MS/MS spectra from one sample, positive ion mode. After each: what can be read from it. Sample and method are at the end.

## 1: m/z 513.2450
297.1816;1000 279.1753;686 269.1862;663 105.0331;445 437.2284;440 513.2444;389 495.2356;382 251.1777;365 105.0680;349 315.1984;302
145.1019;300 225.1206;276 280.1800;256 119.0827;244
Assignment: Ion formula probably C29H37O8+. Elutes at 4.0 min.

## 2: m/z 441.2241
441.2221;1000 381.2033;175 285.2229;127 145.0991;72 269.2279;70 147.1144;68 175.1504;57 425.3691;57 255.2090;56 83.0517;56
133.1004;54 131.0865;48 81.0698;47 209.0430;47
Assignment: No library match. No formula scored well. Losses from the precursor: C2H4O2 to 381.2033. Low-mass fragments fit 81.0698 C6H9+. Elutes at 4.0 min.

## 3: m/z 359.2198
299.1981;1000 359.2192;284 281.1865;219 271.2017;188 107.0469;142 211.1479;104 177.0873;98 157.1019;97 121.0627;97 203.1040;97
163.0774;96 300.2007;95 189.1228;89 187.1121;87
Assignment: Ion C22H31O4+, likely [M+H]+ of C22H30O4; structure open. This scan alone may not settle the call. Elutes at 4.0 min.
Peak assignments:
  211.1479 C16H19+
  299.1981 C20H27O2+ loss of C2H4O2
  359.2192 C22H31O4+ (precursor)

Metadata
Organism or sample type: Euphorbia lathyris
Acquired on: Maxis II q-TOF
Preparation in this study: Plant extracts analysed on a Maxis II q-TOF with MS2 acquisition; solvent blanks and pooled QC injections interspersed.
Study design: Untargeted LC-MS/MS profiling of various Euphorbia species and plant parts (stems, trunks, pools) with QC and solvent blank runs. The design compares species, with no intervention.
Title: Various plant parts
